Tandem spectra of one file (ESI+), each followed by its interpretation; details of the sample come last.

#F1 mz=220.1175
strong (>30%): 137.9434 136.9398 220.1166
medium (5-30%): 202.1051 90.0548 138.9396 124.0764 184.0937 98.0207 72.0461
Composition C9H18NO5+; not identified further. Much of the strong signal is not assigned to this ion. Observed at 22 s.

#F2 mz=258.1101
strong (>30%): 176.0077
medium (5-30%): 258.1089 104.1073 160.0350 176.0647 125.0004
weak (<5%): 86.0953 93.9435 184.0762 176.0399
Composition C8H21NO6P+; not identified further. Observed at 23 s.

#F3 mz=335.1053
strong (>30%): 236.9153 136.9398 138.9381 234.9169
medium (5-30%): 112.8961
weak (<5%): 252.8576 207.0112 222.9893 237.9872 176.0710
Ion formula probably C16H19N2O4S+. Much of the strong signal is not assigned to this ion. Observed at 23 s.

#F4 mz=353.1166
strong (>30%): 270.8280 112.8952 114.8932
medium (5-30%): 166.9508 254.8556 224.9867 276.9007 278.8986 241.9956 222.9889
Ion formula probably C16H21N2O5S+. A better scan would help confirm this. Much of the strong signal is not assigned to this ion. Observed at 23 s.

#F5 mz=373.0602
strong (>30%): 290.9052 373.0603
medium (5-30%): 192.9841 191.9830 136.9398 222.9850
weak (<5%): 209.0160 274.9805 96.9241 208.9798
Likely inorganic or metal-containing ion. Estimated probability 0.80. Observed at 23 s.

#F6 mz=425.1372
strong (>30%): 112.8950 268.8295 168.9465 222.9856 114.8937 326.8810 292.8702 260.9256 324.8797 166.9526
Ion formula probably C19H25N2O7S+. A better scan would help confirm this. Observed at 23 s.

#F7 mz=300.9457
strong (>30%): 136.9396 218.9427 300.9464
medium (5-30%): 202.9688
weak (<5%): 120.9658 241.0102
Likely inorganic or metal-containing ion. Estimated probability 0.80. Observed at 25 s.

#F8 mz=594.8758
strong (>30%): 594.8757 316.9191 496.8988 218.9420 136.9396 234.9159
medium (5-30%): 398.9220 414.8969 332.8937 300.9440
Likely inorganic or metal-containing ion. Estimated probability 0.80. Observed at 26 s.

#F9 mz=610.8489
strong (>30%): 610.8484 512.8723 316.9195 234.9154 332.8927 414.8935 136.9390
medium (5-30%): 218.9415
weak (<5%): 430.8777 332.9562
Likely inorganic or metal-containing ion. Estimated probability 0.80. Observed at 26 s.

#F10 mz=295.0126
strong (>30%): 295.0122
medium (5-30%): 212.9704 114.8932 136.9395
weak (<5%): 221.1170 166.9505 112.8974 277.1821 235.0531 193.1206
Likely inorganic or metal-containing ion. A better scan would help confirm this. Estimated probability 0.78. Observed at 27 s.

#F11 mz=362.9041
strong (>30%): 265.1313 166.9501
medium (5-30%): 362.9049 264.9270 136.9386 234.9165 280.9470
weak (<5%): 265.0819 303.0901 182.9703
Likely inorganic or metal-containing ion. A better scan would help confirm this. Estimated probability 0.76. Observed at 28 s.

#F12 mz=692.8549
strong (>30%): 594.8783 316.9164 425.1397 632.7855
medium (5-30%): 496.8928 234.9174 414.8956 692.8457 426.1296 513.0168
Likely inorganic or metal-containing ion. A better scan would help confirm this. Estimated probability 0.78. Observed at 29 s.

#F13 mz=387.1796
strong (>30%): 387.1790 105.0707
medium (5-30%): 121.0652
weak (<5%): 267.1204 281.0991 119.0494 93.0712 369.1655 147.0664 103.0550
[M+H]+ of C22H26O6; best candidate, uncertain: Cc1ccc(C2OC3COC(c4ccc(C)cc4)OC3C(C(O)CO)O2)cc1. Estimated probability 0.56. Observed at 30 s.
Annotated peaks: 105.0707 = C8H9+; 121.0652 = C8H9O+; 387.1790 = C22H27O6+ (precursor)
Possible structures for C22H26O6 [M+H]+ (probability): 0.56 Cc1ccc(C2OC3COC(c4ccc(C)cc4)OC3C(C(O)CO)O2)cc1; 0.04 Cc1ccccc1C1(C)OC2COC(c3ccccc3)OC2C(C(O)CO)O1; 0.04 Cc1ccc(C2OCC(C3OC(c4ccc(C)cc4)OC3C(O)CO)O2)cc1; 0.03 Cc1cccc(C2OC3COC(c4cccc(C)c4)OC3C(C(O)CO)O2)c1; 0.33 other

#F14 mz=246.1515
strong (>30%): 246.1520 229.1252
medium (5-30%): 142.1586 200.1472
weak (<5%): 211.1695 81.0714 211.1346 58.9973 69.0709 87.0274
[M+H]+ of C12H23NO2S; best candidate, uncertain: 2-octyl-1,3-thiazolidine-4-carboxylic acid, CCCCCCCCC1NC(C(=O)O)CS1. Estimated probability 0.67. Observed at 32 s.
Annotated peaks: 142.1586 = C9H20N+ loss of C3H4O2S; 200.1472 = C11H22NS+ loss of CH2O2; 229.1252 = C12H21O2S+ loss of NH3; 246.1520 = C12H24NO2S+ (precursor)
Possible structures for C12H23NO2S [M+H]+ (probability): 0.67 2-octyl-1,3-thiazolidine-4-carboxylic acid, CCCCCCCCC1NC(C(=O)O)CS1; 0.33 other

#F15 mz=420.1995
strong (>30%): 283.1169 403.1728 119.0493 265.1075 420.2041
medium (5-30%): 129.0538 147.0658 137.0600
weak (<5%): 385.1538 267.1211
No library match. Candidate ion formulas, none certain: C22H30NO7+, score 0.63. If right, neutral C22H26O7, [M+NH4]+. Under C22H30NO7+: fragments: 403.1728 C22H27O7+, 283.1169 C14H19O6+, 267.1211 C14H19O5+, 265.1075 C14H17O5+, 147.0658 C6H11O4+, 137.0600 C8H9O2+, 129.0538 C6H9O3+, 119.0493 C8H7O+. Neutral losses: NH3 to 403.1728. Observed at 33 s.

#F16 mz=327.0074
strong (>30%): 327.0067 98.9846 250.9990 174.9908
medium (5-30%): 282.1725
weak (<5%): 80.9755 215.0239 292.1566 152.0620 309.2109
Ion formula probably C9H19Cl3O4P+. This spectrum alone may not be enough to confirm it. Observed at 37 s.

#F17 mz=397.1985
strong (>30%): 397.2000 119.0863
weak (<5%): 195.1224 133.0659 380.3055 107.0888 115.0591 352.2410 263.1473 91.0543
Composition C24H29O5+; not identified further. A better scan would help confirm this. Estimated probability 0.96. Observed at 37 s.
Annotated peaks: 119.0863 = C9H11+; 195.1224 = C8H19O5+; 397.2000 = C24H29O5+ (precursor)

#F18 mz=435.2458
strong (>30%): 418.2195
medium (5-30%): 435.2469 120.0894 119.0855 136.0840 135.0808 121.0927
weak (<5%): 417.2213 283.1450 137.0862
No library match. No confident formula. Neutral losses: NH3 to 418.2195. Fragments with one fitting formula: 135.0808 C9H11O+, 119.0855 C9H11+. Observed at 38 s.

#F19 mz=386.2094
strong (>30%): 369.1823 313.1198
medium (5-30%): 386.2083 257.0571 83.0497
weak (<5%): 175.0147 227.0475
Ion formula probably C19H33NO5P+. Estimated probability 0.57. Observed at 47 s.
Annotated peaks: 83.0497 = C5H7O+; 257.0571 = C11H14O5P+ loss of C8H19N; 313.1198 = C15H22O5P+ loss of C4H11N; 369.1823 = C19H30O5P+ loss of NH3; 386.2083 = C19H33NO5P+ (precursor)

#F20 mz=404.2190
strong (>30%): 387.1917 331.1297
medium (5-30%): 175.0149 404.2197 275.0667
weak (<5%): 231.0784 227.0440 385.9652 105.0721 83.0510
Likely metal adduct ion. Estimated probability 0.57. Observed at 48 s.

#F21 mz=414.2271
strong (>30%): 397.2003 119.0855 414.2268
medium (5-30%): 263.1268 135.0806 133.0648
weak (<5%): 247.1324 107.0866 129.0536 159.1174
C24H32NO5+; most likely C24H28O5 as [M+NH4]+. No structure assigned. Estimated probability 0.88. Observed at 53 s.
Annotated peaks: 119.0855 = C9H11+; 133.0648 = C9H9O+; 135.0806 = C9H11O+; 247.1324 = C15H19O3+ loss of C9H13NO2; 263.1268 = C15H19O4+ loss of C9H13NO; 397.2003 = C24H29O5+ loss of NH3; 414.2268 = C24H32NO5+ (precursor)

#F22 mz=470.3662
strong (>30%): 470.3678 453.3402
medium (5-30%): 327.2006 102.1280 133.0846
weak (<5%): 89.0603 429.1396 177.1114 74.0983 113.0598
Ion formula probably C23H52NO8+. Estimated probability 0.77. Observed at 54 s.
Annotated peaks: 89.0603 = C4H9O2+; 113.0598 = C6H9O2+; 177.1114 = C8H17O4+; 327.2006 = C14H31O8+ loss of C9H21N; 453.3402 = C23H49O8+ loss of NH3; 470.3678 = C23H52NO8+ (precursor)

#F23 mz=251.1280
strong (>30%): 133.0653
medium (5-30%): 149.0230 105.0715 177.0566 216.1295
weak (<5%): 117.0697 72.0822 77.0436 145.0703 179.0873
Ion formula probably C14H19O4+. This spectrum alone may not be enough to confirm it. Estimated probability 0.55. Observed at 55 s.
Annotated peaks: 133.0653 = C9H9O+ loss of C5H10O3; 149.0230 = C8H5O3+ loss of C6H14O

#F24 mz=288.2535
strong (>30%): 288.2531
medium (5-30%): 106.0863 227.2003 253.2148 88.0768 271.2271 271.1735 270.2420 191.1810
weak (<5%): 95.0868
[M+H]+ of C16H33NO3; a weak lead is Lauryl diethanolamide, CCCCCCCCCCCC(=O)N(CCO)CCO or something close to it. Likely class: Fatty Acyls. Estimated probability 0.62. Observed at 55 s.
Annotated peaks: 106.0863 = C4H12NO2+ loss of C12H22O; 227.2003 = C14H27O2+ loss of C2H7NO; 253.2148 = C16H29O2+ loss of H2O + NH3; 270.2420 = C16H32NO2+ loss of H2O; 271.2271 = C16H31O3+ loss of NH3; 288.2531 = C16H34NO3+ (precursor)
Possible structures for C16H33NO3 [M+H]+ (probability): 0.62 Lauryl diethanolamide, CCCCCCCCCCCC(=O)N(CCO)CCO; 0.38 other

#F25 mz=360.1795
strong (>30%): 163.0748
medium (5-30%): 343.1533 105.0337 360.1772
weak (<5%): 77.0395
[M+NH4]+ of C20H22O5; a weak lead is Di(propylene glycol) dibenzoate, CC(COCC(C)OC(=O)c1ccccc1)OC(=O)c1ccccc1 or something close to it. Estimated probability 0.58. Observed at 58 s.
Annotated peaks: 105.0337 = C7H5O+; 163.0748 = C10H11O2+ loss of C10H15NO3; 343.1533 = C20H23O5+ loss of NH3; 360.1772 = C20H26NO5+ (precursor)
Possible structures for C20H22O5 [M+NH4]+ (probability): 0.40 Di(propylene glycol) dibenzoate, CC(COCC(C)OC(=O)c1ccccc1)OC(=O)c1ccccc1; 0.08 3-(3-benzoyloxypropoxy)propyl benzoate, O=C(OCCCOCCCOC(=O)c1ccccc1)c1ccccc1; 0.04 2-(2-benzoyloxypropoxy)propyl benzoate, CC(COC(=O)c1ccccc1)OCC(C)OC(=O)c1ccccc1; 0.03 2-(1-benzoyloxypropan-2-yloxy)propyl benzoate, CC(COC(=O)c1ccccc1)OC(C)COC(=O)c1ccccc1; 0.45 other

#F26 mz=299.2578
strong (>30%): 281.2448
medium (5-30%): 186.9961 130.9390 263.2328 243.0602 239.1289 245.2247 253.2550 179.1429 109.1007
Ion formula probably C18H35O3+. A better scan would help confirm this. Observed at 60 s.

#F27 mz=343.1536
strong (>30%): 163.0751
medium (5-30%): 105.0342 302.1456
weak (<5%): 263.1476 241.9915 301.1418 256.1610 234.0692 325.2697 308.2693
[M+H]+ of C20H22O5; a weak lead is Di(propylene glycol) dibenzoate, CC(COCC(C)OC(=O)c1ccccc1)OC(=O)c1ccccc1 or something close to it. A better scan would help confirm this. Estimated probability 0.68. Observed at 60 s.
Annotated peaks: 105.0342 = C7H5O+; 163.0751 = C10H11O2+ loss of C10H12O3
Possible structures for C20H22O5 [M+H]+ (probability): 0.30 Di(propylene glycol) dibenzoate, CC(COCC(C)OC(=O)c1ccccc1)OC(=O)c1ccccc1; 0.03 3-(3-benzoyloxypropoxy)propyl benzoate, O=C(OCCCOCCCOC(=O)c1ccccc1)c1ccccc1; 0.03 2-(2-benzoyloxypropoxy)propyl benzoate, CC(COC(=O)c1ccccc1)OCC(C)OC(=O)c1ccccc1; 0.64 other

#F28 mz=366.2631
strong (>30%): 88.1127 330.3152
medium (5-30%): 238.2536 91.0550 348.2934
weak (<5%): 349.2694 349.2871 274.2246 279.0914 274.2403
Ion formula probably C21H36NO4+. Estimated probability 0.63. Observed at 66 s.
Annotated peaks: 88.1127 = C5H14N+; 91.0550 = C7H7+; 238.2536 = C16H32N+ loss of C5H4O4

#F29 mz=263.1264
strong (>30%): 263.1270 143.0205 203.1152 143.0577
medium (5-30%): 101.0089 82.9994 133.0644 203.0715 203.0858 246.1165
Ion formula probably C15H19O4+. A better scan would help confirm this. Observed at 68 s.

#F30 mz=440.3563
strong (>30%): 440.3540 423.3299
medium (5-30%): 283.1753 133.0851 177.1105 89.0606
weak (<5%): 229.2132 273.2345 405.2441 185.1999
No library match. No confident formula. Neutral losses: NH3 to 423.3299. Fragments with one fitting formula: 89.0606 C4H9O2+. Observed at 69 s.

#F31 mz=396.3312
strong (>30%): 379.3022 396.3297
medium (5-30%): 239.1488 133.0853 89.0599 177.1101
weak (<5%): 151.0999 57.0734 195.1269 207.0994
Ion formula probably C20H46NO6+. A better scan would help confirm this. Observed at 71 s.

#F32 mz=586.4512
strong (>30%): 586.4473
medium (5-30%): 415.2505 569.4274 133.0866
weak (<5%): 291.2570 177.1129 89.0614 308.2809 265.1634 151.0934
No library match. No confident formula. Neutral losses: NH3 to 569.4274. Fragments with one fitting formula: 133.0866 C6H13O3+. Observed at 77 s.

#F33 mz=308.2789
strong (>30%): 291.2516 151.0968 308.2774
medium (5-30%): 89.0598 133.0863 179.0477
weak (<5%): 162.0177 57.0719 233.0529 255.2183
Ion formula probably C16H38NO4+. Estimated probability 0.69. Observed at 81 s.
Annotated peaks: 151.0968 = C6H15O4+ loss of C10H23N; 291.2516 = C16H35O4+ loss of NH3; 308.2774 = C16H38NO4+ (precursor)
Possible structures for C16H34O4 [M+NH4]+ (probability): 0.20 2-[2-(2-decoxyethoxy)ethoxy]ethanol, CCCCCCCCCCOCCOCCOCCO; 0.04 2-[2-[2-(3-methylnonoxy)ethoxy]ethoxy]ethanol, CCCCCCC(C)CCOCCOCCOCCO; 0.04 2-[2-[2-(8-methylnonoxy)ethoxy]ethoxy]ethanol, CC(C)CCCCCCCOCCOCCOCCO; 0.03 2-[2-[2-(2-methylnonoxy)ethoxy]ethoxy]ethanol, CCCCCCCC(C)COCCOCCOCCO; 0.69 other

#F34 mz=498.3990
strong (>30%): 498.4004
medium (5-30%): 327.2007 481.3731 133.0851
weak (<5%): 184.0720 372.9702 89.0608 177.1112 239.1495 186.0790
C25H56NO8+; most likely C25H52O8 as [M+NH4]+. No structure assigned. Likely class: Organooxygen compounds. Estimated probability 0.96. Observed at 81 s.
Annotated peaks: 133.0851 = C6H13O3+; 177.1112 = C8H17O4+; 184.0720 = C9H12O4+•; 239.1495 = C10H23O6+; 327.2007 = C14H31O8+ loss of C11H25N; 481.3731 = C25H53O8+ loss of NH3; 498.4004 = C25H56NO8+ (precursor)
Possible structures for C25H52O8 [M+NH4]+ (probability): 0.30 CCCCCCCCCCCOCCOCCOCCOCCOCCOCCOCCO; 0.06 CCCCCCCCCC(C)OCCOCCOCCOCCOCCOCCOCCO (in silico); 0.64 other

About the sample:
Source: Homo sapiens
Material: cells
Time: 24 hours
Method: positive mode QTOF
Dose: 200 uM
Genotype: empty vector
Medium: delipidated serum DMEM
Treatment: BSA-oleic acid
Strain: HuH-7_Lok
Data set: Metabolomics Workbench ST000680 - GNPS - Functional genomics study on Non Alcoholic fatty liver disease (NAFLD) - part III
